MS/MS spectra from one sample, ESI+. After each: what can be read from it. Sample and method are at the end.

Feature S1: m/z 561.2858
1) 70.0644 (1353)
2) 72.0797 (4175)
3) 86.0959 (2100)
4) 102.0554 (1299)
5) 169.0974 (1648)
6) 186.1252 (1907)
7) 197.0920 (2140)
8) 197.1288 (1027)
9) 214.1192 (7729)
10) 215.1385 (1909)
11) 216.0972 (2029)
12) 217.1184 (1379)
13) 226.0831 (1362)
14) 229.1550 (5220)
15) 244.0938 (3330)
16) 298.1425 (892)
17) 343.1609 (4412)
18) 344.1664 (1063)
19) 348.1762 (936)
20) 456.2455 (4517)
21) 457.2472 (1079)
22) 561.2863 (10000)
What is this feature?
By mass alone: 102.0554 C4H8NO2+, 86.0959 C5H12N+. Possible markers: 86.0959 (leucine or isoleucine immonium). No confident formula. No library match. RT 1.0 min.

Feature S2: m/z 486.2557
1) 70.0640 (5610)
2) 84.0439 (877) (C4H6NO+)
3) 86.0957 (893)
4) 101.0718 (992) (C4H9N2O+)
5) 102.0547 (625) (C4H8NO2+)
6) 115.0867 (3533) (C5H11N2O+)
7) 120.0810 (1959)
8) 147.0766 (1014) (C5H11N2O3+)
9) 148.0612 (848) (C5H10NO4+)
10) 196.1450 (936) (C10H18N3O+)
11) 197.1301 (1821) (C10H17N2O2+)
12) 198.1250 (1542) (C9H16N3O2+)
13) 214.1552 (818) (C10H20N3O2+)
14) 217.1358 (637)
15) 226.1198 (5059) (C10H16N3O3+)
16) 244.1301 (2339) (C10H18N3O4+)
17) 245.1295 (1431) (C14H17N2O2+)
18) 259.1159 (731) (C7H19N2O8+)
19) 261.1248 (489) (C14H17N2O3+)
20) 339.2024 (1082)
21) 341.1822 (641) (C15H25N4O5+)
22) 486.2556 (10000) (C21H36N5O8+ precursor)
Identity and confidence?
Ion C21H36N5O8+, likely [M+H]+ of C21H35N5O8; structure open. Estimated probability 0.95. RT 1.1 min.
Chance of each structure for C21H35N5O8 [M+H]+: CC(C)CC(NC(=O)C(CCC(N)=O)NC(=O)C1CCCN1)C(=O)NC(CCC(=O)O)C(=O)O (in silico) (0.08); CCC(C)C(NC(=O)C(CCC(N)=O)NC(=O)C1CCCN1)C(=O)NC(CCC(=O)O)C(=O)O (in silico) (0.06); none of these (0.86)

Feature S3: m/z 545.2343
1) 70.0645 (6055) (C4H8N+)
2) 84.0444 (706) (C4H6NO+)
3) 86.0962 (1390) (C5H12N+)
4) 125.0714 (6992) (C6H9N2O+)
5) 130.0505 (1218) (C5H8NO3+)
6) 130.0660 (1501) (C9H8N+)
7) 147.0772 (2074) (C5H11N2O3+)
8) 159.0927 (8281) (C10H11N2+)
9) 160.0954 (935)
10) 170.0621 (1772)
11) 202.0865 (683) (C12H12NO2+)
12) 244.1299 (1708) (C10H18N3O4+)
13) 245.1344 (1652) (C19H17+)
14) 256.1460 (3083) (C15H18N3O+)
15) 262.1037 (1433) (C9H16N3O6+)
16) 283.1077 (2305)
17) 284.1094 (754)
18) 284.1406 (2155) (C16H18N3O2+)
19) 285.0883 (724)
20) 399.1702 (749)
21) 543.2981 (839)
22) 545.2365 (10000) (C25H33N6O8+ precursor)
Which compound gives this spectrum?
Ion C25H33N6O8+, likely [M+H]+ of C25H32N6O8; structure open. A better scan would help confirm this. Estimated probability 0.93. RT 1.5 min.
Chance of each structure for C25H32N6O8 [M+H]+: NC(=O)CCC(NC(=O)C(CC(=O)O)NC(=O)C(Cc1c[nH]c2ccccc12)NC(=O)C1CCCN1)C(=O)O (in silico) (0.19); none of these (0.81)

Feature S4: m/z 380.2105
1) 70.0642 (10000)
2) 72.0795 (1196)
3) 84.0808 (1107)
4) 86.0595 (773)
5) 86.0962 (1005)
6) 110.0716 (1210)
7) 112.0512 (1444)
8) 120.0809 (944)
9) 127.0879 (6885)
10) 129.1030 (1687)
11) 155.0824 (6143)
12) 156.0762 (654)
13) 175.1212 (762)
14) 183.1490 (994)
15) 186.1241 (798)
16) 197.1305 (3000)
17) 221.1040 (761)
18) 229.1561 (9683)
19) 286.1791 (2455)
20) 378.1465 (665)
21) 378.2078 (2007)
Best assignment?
By mass alone: 155.0824 C7H11N2O2+, 129.1030 C6H13N2O+, 110.0716 C5H8N3+, 86.0962 C5H12N+, 84.0808 C5H10N+. No confident formula. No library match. RT 1.5 min.

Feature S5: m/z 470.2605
1) 70.0644 (4700) (C4H8N+)
2) 86.0964 (1246) (C5H12N+)
3) 127.0871 (2942) (C6H11N2O+)
4) 155.0824 (6880) (C7H11N2O2+)
5) 156.0849 (641)
6) 181.1361 (484)
7) 183.1502 (3823)
8) 210.0818 (682)
9) 211.1091 (414) (C10H15N2O3+)
10) 211.1448 (931) (C11H19N2O2+)
11) 219.1368 (530)
12) 240.1721 (701) (C12H22N3O2+)
13) 244.1306 (868) (C10H18N3O4+)
14) 252.1361 (444) (C12H18N3O3+)
15) 261.1231 (778)
16) 291.1465 (1609) (C14H19N4O3+)
17) 316.1879 (1079) (C14H26N3O5+)
18) 337.2256 (615) (C17H29N4O3+)
19) 355.1918 (449)
20) 365.2186 (1271) (C18H29N4O4+)
21) 452.2514 (557) (C21H34N5O6+)
22) 470.2616 (10000) (C21H36N5O7+ precursor)
What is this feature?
Ion C21H36N5O7+, likely [M+H]+ of C21H35N5O7; structure open. Estimated probability 0.80. RT 1.5 min.
Chance of each structure for C21H35N5O7 [M+H]+: CCC(C)C(NC(=O)C1CCCN1C(=O)CNC(=O)C1CCCN1)C(=O)NC(CO)C(=O)O (in silico) (0.08); CCC(C)C(NC(=O)C1CCCN1C(=O)C1CCCN1C(=O)CN)C(=O)NC(CO)C(=O)O (in silico) (0.03); none of these (0.89)

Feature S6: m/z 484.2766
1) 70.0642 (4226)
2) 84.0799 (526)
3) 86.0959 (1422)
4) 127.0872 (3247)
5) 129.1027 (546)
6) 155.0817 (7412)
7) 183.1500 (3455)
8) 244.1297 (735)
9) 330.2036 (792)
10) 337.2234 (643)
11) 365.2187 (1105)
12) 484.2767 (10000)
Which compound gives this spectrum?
By mass alone: 129.1027 C6H13N2O+, 127.0872 C6H11N2O+, 86.0959 C5H12N+. Possible markers: 86.0959 (leucine or isoleucine immonium). No confident formula. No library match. RT 1.7 min.

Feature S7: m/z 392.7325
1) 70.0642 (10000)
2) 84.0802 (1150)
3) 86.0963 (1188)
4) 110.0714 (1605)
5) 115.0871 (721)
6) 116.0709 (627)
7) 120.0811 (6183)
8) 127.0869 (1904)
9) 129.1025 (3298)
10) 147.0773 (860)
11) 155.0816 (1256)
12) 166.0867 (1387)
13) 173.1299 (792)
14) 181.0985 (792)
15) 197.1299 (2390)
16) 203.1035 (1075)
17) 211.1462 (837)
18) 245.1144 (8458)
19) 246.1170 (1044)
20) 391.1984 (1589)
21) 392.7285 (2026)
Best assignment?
By mass alone: 147.0773 C5H11N2O3+, 116.0709 C5H10NO2+, 115.0871 C5H11N2O+, 110.0714 C5H8N3+, 86.0963 C5H12N+. Possible markers: 110.0714 (histidine immonium). No confident formula. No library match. RT 2.0 min.

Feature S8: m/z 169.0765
1) 115.0547 (1241) (C9H7+)
2) 142.0662 (335) (C10H8N+)
3) 167.1184 (277)
4) 169.0771 (10000) (C11H9N2+ precursor)
What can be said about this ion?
[M+H]+ of C11H8N2; best candidate, uncertain: Norharman, c1ccc2c(c1)[nH]c1cnccc12. Estimated probability 0.55. RT 2.2 min.
Chance of each structure for C11H8N2 [M+H]+: Norharman, c1ccc2c(c1)[nH]c1cnccc12 (0.55); 5-Carboline, c1ccc2c(c1)[nH]c1ccncc12 (0.04); none of these (0.41)

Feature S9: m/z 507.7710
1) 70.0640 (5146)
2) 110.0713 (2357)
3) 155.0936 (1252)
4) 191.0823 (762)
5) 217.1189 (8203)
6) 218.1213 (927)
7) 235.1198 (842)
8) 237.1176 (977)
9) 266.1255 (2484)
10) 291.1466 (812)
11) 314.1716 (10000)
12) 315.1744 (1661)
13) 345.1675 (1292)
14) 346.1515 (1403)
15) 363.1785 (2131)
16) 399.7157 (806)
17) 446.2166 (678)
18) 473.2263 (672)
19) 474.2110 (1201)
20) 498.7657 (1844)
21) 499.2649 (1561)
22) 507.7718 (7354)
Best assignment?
By mass alone: 110.0713 C5H8N3+. Possible markers: 110.0713 (histidine immonium). No confident formula. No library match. RT 3.3 min.

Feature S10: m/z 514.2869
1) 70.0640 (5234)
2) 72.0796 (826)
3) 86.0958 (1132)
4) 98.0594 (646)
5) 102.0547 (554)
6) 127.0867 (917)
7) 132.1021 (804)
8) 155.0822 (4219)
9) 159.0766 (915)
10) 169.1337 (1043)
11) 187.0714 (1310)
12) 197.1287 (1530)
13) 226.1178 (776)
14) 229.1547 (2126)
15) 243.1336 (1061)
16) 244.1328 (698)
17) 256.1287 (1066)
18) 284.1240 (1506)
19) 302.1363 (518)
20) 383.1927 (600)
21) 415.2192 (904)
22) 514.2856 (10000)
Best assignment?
By mass alone: 159.0766 C6H11N2O3+, 155.0822 C7H11N2O2+, 102.0547 C4H8NO2+. No confident formula. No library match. RT 3.5 min.

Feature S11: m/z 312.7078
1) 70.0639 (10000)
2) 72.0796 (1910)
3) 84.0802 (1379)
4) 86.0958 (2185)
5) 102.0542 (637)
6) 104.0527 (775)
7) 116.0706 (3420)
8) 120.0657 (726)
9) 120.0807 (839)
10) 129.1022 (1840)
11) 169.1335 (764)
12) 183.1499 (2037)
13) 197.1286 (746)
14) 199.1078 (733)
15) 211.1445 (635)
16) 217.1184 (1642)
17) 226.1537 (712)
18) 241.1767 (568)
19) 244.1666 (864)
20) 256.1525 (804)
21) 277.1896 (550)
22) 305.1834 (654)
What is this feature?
No confident formula. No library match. RT 3.5 min.

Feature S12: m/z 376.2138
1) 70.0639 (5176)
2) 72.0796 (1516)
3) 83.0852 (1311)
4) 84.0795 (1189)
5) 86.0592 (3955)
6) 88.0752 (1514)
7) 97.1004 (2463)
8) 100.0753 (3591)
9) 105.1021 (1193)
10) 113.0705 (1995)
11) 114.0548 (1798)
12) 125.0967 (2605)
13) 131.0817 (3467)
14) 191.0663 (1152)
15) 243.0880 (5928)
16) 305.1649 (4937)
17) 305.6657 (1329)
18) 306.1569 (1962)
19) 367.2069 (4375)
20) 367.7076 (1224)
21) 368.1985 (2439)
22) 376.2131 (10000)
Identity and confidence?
By mass alone: 131.0817 C5H11N2O2+, 125.0967 C8H13O+, 114.0548 C5H8NO2+, 113.0705 C5H9N2O+, 105.1021 C4H13N2O+, 83.0852 C6H11+. No confident formula. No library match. RT 3.5 min.

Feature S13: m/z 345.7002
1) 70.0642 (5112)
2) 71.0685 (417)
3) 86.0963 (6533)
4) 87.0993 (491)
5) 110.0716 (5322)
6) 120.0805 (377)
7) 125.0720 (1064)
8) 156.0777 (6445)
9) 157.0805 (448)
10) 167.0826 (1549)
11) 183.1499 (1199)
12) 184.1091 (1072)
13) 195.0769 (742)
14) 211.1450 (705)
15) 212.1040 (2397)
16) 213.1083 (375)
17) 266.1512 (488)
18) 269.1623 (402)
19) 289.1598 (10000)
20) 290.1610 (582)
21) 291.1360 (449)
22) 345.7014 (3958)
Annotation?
By mass alone: 125.0720 C6H9N2O+, 110.0716 C5H8N3+, 86.0963 C5H12N+. Possible markers: 110.0716 (histidine immonium), 86.0963 (leucine or isoleucine immonium). No confident formula. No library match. RT 3.7 min.

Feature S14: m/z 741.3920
1) 70.0645 (1555) (C4H8N+)
2) 120.0812 (858)
3) 155.0825 (2250) (C7H11N2O2+)
4) 183.1507 (2104)
5) 211.1459 (494) (C11H19N2O2+)
6) 217.1341 (1509) (C13H17N2O+)
7) 230.1148 (5566)
8) 231.1175 (544)
9) 240.1724 (797) (C12H22N3O2+)
10) 245.1304 (807) (C14H17N2O2+)
11) 252.1354 (1208) (C12H18N3O3+)
12) 284.1353 (515)
13) 285.1983 (436) (C18H25N2O+)
14) 302.1520 (901) (C16H20N3O3+)
15) 337.2248 (3743)
16) 338.2265 (647)
17) 365.2202 (1750)
18) 484.2942 (1764)
19) 485.2948 (605)
20) 512.2881 (560)
21) 738.4090 (408)
22) 741.3941 (10000) (C36H53N8O9+ precursor)
Which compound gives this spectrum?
Ion C36H53N8O9+, likely [M+H]+ of C36H52N8O9; structure open. Estimated probability 0.88. RT 3.7 min.
Chance of each structure for C36H52N8O9 [M+H]+: CCC(C)C(NC(=O)C1CCCN1C(=O)CNC(=O)C1CCCN1C(=O)C(N)Cc1ccccc1)C(=O)N1CCCC1C(=O)NC(CC(N)=O)C(=O)O (0.47); none of these (0.53)

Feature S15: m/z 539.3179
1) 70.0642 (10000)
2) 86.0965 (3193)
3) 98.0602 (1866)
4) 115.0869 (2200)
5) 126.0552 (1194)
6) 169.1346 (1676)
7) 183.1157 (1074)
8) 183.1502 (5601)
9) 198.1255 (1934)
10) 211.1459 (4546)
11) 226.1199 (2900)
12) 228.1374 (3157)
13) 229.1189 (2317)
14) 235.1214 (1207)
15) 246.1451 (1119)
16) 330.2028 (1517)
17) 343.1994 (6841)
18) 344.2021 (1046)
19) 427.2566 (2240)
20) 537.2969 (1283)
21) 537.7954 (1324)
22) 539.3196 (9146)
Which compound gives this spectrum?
By mass alone: 169.1346 C9H17N2O+, 115.0869 C5H11N2O+, 86.0965 C5H12N+. Possible markers: 86.0965 (leucine or isoleucine immonium). No confident formula. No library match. RT 3.8 min.

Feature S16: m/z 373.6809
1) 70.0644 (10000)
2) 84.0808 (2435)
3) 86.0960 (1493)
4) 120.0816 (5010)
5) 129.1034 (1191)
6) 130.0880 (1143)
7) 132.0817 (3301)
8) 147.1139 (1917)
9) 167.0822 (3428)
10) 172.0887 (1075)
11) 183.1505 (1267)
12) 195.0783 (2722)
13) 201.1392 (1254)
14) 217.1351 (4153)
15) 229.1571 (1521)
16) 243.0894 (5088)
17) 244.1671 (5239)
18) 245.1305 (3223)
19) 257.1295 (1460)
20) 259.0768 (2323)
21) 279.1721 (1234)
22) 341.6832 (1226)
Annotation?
By mass alone: 167.0822 C8H11N2O2+, 132.0817 C9H10N+, 129.1034 C6H13N2O+, 86.0960 C5H12N+, 84.0808 C5H10N+. Possible markers: 84.0808 (lysine or pipecolate immonium). No confident formula. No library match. RT 4.0 min.

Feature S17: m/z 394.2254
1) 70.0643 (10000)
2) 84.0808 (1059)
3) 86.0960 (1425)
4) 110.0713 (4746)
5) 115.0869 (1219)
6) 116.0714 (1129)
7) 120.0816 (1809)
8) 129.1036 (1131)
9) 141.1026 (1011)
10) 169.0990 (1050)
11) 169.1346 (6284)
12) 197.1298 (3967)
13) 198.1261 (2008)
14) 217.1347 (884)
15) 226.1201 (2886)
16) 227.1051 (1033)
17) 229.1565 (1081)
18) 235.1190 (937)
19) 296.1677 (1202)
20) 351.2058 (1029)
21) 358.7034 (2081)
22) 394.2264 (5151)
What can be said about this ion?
By mass alone: 169.1346 C9H17N2O+, 129.1036 C6H13N2O+, 116.0714 C5H10NO2+, 115.0869 C5H11N2O+, 110.0713 C5H8N3+, 86.0960 C5H12N+, 84.0808 C5H10N+. Possible markers: 110.0713 (histidine immonium). No confident formula. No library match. RT 4.0 min.

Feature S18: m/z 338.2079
1) 70.0643 (4473)
2) 72.0803 (1786) (C4H10N+)
3) 84.0809 (917) (C5H10N+)
4) 86.0968 (1135) (C5H12N+)
5) 98.0965 (5146) (C6H12N+)
6) 100.0763 (950) (C5H10NO+)
7) 110.0715 (2170) (C5H8N3+)
8) 118.0866 (681) (C5H12NO2+)
9) 120.0816 (2247)
10) 128.0714 (5786) (C6H10NO2+)
11) 143.1186 (1586) (C7H15N2O+)
12) 167.1555 (5122) (C10H19N2+)
13) 185.0932 (833) (C8H13N2O3+)
14) 195.1502 (3613) (C11H19N2O+)
15) 205.1204 (757)
16) 223.1456 (10000) (C12H19N2O2+)
17) 224.1485 (1166)
18) 241.1563 (1531) (C12H21N2O3+)
19) 244.1299 (1439) (C10H18N3O4+)
20) 245.1302 (928) (C14H17N2O2+)
21) 288.6808 (1105)
22) 338.2088 (5493) (C17H28N3O4+ precursor)
What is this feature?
Ion formula probably C17H28N3O4+. Estimated probability 0.77. RT 4.1 min.

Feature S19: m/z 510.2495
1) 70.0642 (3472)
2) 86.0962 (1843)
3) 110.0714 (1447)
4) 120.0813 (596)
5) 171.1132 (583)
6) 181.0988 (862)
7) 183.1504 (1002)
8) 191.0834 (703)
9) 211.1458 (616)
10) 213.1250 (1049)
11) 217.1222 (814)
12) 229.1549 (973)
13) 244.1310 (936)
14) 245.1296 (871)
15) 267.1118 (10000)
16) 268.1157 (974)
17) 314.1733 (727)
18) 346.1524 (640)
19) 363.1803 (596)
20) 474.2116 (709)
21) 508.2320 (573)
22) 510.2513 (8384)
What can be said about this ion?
By mass alone: 110.0714 C5H8N3+, 86.0962 C5H12N+. Possible markers: 86.0962 (leucine or isoleucine immonium). No confident formula. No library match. RT 4.1 min.

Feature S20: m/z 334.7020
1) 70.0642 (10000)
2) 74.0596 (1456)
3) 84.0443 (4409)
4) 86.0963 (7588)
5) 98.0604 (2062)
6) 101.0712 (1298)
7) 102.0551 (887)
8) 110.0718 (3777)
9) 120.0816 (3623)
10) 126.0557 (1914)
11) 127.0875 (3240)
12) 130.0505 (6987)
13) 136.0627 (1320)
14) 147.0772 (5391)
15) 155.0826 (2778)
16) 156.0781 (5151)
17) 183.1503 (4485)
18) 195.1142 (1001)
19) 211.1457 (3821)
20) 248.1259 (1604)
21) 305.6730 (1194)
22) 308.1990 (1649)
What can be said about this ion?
By mass alone: 130.0505 C5H8NO3+, 127.0875 C6H11N2O+, 126.0557 C6H8NO2+, 102.0551 C4H8NO2+, 101.0712 C4H9N2O+, 98.0604 C5H8NO+, 86.0963 C5H12N+, 84.0443 C4H6NO+, 74.0596 C3H8NO+. Possible markers: 86.0963 (leucine or isoleucine immonium), 84.0443 (glutamate or glutamine fragment). No confident formula. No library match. RT 4.1 min.

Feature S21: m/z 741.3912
1) 70.0645 (1353) (C4H8N+)
2) 120.0813 (699)
3) 155.0824 (2419) (C7H11N2O2+)
4) 183.1503 (2131)
5) 211.1456 (520) (C11H19N2O2+)
6) 213.0884 (537)
7) 217.1353 (1638) (C13H17N2O+)
8) 230.1148 (5830)
9) 231.1171 (583)
10) 240.1722 (725) (C12H22N3O2+)
11) 245.1295 (745) (C14H17N2O2+)
12) 252.1361 (1461) (C12H18N3O3+)
13) 284.1377 (599)
14) 302.1513 (889) (C16H20N3O3+)
15) 337.2250 (3479)
16) 338.2273 (740)
17) 365.2197 (2053)
18) 399.2048 (531)
19) 484.2941 (1923)
20) 485.2950 (650)
21) 512.2879 (526)
22) 741.3940 (10000) (C36H53N8O9+ precursor)
What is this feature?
Ion C36H53N8O9+, likely [M+H]+ of C36H52N8O9; structure open. Estimated probability 0.88. RT 4.2 min.
Chance of each structure for C36H52N8O9 [M+H]+: CCC(C)C(NC(=O)C1CCCN1C(=O)CNC(=O)C1CCCN1C(=O)C(N)Cc1ccccc1)C(=O)N1CCCC1C(=O)NC(CC(N)=O)C(=O)O (0.47); none of these (0.53)

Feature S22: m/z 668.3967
1) 70.0643 (2039)
2) 86.0963 (1335) (C5H12N+)
3) 98.0604 (602) (C5H8NO+)
4) 126.0557 (848) (C6H8NO2+)
5) 147.0771 (628) (C5H11N2O3+)
6) 156.0779 (658) (C6H10N3O2+)
7) 167.1194 (322) (C9H15N2O+)
8) 183.1506 (2642)
9) 184.1537 (277)
10) 195.1144 (679) (C10H15N2O2+)
11) 211.1455 (2327) (C11H19N2O2+)
12) 248.1255 (2012)
13) 308.1985 (1653) (C16H26N3O3+)
14) 309.2020 (293)
15) 312.1935 (781)
16) 391.2356 (284)
17) 409.2465 (665)
18) 440.2524 (308) (C20H34N5O6+)
19) 458.2629 (1113) (C20H36N5O7+)
20) 555.3156 (2064) (C25H43N6O8+)
21) 556.3181 (632)
22) 668.3989 (10000) (C31H54N7O9+ precursor)
Identity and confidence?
Tentatively CCC(C)C(N)C(=O)N1CCCC1C(=O)N1CCCC1C(=O)NC(CC(C)C)C(=O)NC(C(=O)NC(CCC(N)=O)C(=O)O)C(C)O or a related isomer (C31H53N7O9, [M+H]+). Class: Polypeptides. Estimated probability 0.52. RT 4.3 min.
Chance of each structure for C31H53N7O9 [M+H]+: CCC(C)C(N)C(=O)N1CCCC1C(=O)N1CCCC1C(=O)NC(CC(C)C)C(=O)NC(C(=O)NC(CCC(N)=O)C(=O)O)C(C)O (0.24); none of these (0.76)

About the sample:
Source: Burkholderia
Mass spectrometer: impact
Sample: strain: Burkholderia thailandensis E264; time: 48 h; medium: LB; extract: solid-phase extraction
Data set: Burkholderia trimethoprim LB
MassIVE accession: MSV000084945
